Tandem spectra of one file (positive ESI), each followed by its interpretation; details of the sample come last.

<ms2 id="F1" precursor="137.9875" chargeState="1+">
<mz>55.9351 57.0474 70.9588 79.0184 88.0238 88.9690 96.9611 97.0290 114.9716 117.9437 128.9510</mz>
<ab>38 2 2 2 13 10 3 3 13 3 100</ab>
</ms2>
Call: Likely inorganic or metal-containing ion. tR 380 s.

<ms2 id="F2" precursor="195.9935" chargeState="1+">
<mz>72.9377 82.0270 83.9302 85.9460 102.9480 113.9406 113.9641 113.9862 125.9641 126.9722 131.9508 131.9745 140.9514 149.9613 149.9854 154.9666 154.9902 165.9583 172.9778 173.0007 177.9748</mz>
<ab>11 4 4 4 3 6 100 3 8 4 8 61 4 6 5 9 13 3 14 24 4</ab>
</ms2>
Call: Likely inorganic or metal-containing ion. tR 380 s.

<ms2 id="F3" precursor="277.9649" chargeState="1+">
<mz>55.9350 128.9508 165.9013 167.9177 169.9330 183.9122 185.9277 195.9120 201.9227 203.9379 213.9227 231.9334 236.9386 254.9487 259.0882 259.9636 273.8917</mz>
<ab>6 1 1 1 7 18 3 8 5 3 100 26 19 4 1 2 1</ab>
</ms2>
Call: Likely inorganic or metal-containing ion. tR 382 s.

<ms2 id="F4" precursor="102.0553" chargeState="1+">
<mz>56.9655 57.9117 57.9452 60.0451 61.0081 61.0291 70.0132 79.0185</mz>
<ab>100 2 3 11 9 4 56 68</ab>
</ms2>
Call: Ion C4H8NO2+, likely [M+H]+ of C4H7NO2; structure open. Some main peaks are unassigned, so the spectrum may be mixed. tR 382 s.

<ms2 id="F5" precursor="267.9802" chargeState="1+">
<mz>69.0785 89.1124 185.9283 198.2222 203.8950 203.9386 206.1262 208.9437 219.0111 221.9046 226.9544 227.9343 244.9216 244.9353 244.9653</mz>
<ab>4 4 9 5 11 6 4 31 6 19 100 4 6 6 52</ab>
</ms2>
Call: Likely inorganic or metal-containing ion. tR 383 s.

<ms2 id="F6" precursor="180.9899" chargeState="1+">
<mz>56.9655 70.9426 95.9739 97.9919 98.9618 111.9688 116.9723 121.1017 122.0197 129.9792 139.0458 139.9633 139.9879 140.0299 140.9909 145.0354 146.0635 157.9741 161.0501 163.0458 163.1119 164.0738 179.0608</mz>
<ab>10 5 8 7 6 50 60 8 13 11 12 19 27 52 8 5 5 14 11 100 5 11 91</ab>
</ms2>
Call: Likely inorganic or metal-containing ion. This scan alone may not settle the call. tR 383 s.

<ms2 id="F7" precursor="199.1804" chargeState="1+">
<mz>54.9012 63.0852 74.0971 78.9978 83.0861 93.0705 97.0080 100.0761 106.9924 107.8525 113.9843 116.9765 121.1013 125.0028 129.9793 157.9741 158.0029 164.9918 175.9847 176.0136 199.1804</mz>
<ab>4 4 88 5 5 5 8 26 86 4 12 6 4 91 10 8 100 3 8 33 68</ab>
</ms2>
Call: Ion C11H23N2O+, likely [M+H]+ of C11H22N2O; structure open. Some main peaks are unassigned, so the spectrum may be mixed. tR 384 s.

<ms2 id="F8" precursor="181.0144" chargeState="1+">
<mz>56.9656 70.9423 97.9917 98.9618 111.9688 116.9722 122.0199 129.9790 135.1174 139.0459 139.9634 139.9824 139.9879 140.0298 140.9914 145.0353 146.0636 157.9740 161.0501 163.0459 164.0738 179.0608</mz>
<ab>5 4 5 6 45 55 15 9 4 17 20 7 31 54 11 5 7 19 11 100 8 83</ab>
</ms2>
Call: Likely inorganic or metal-containing ion. This scan alone may not settle the call. tR 384 s.

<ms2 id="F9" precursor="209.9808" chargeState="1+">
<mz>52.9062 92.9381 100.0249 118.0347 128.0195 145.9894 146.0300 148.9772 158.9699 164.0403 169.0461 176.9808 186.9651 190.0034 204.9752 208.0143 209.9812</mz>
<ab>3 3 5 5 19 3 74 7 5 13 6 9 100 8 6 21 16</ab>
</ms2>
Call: Likely inorganic or metal-containing ion. tR 385 s.

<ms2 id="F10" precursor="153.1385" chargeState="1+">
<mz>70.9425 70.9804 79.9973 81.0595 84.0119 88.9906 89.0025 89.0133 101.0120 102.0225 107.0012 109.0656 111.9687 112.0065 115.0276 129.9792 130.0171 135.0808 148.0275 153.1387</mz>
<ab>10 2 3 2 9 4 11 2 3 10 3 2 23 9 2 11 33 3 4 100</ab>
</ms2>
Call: Ion formula C9H17N2+; adduct and structure open. This ion alone may not settle the call. tR 385 s.

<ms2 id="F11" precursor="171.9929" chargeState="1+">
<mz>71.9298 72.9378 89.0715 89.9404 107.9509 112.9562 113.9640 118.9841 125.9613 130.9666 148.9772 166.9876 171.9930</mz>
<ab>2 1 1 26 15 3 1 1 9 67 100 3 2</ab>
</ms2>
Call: Likely inorganic or metal-containing ion. tR 386 s.

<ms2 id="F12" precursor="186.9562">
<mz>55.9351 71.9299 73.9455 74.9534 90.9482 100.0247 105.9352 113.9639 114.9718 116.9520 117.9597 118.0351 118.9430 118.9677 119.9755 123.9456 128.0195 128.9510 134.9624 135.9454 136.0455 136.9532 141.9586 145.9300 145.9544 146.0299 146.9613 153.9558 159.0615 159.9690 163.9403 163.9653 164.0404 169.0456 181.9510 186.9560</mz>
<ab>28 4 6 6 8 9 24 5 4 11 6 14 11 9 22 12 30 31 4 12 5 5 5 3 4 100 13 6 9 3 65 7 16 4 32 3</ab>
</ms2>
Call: Likely inorganic or metal-containing ion. tR 386 s.

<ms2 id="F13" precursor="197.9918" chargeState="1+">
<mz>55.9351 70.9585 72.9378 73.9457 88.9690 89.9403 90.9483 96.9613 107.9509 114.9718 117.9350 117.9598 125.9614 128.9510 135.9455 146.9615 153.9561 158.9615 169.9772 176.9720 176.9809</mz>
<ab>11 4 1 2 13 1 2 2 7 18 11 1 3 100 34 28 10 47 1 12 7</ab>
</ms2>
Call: Likely inorganic or metal-containing ion. tR 387 s.

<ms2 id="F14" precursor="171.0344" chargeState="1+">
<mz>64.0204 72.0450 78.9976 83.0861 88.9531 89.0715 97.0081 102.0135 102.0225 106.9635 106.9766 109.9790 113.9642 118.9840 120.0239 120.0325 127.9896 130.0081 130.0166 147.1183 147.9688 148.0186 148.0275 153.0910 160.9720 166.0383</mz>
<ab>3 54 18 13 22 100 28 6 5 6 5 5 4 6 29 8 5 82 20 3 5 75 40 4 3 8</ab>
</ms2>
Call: Formula: undetermined. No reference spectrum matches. tR 387 s.

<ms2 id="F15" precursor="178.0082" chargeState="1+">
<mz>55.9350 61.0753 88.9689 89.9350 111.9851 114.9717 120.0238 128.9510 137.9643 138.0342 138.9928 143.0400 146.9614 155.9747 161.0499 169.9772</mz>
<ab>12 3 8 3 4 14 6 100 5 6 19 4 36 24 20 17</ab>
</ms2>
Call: Likely inorganic or metal-containing ion. tR 387 s.

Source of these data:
Instrument: Q Exactive
This injection: method: C18 reversed phase UPLC, positive mode, Q Exactive; run type: blank
Data set: Massive Cotton pos gutcontent faeces
Repository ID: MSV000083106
